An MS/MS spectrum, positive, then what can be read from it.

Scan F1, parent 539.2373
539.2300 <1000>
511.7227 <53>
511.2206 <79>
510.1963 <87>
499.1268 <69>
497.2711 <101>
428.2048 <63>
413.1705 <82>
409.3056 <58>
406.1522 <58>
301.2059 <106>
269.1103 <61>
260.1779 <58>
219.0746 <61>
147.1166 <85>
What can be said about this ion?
Ion formula probably C36H31N2O3+. A better scan would help confirm this. Elutes at 6.2 min.

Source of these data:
Sample origin: Pseudomonas aeruginosa
Mass spectrometer: microTOF LC
Preparation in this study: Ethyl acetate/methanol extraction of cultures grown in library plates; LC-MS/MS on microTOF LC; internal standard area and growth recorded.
Extract: ethyl acetate/methanol
Strain: PA14
Genotype: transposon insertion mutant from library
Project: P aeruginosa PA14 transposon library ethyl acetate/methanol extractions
Keywords: proteomics
Repository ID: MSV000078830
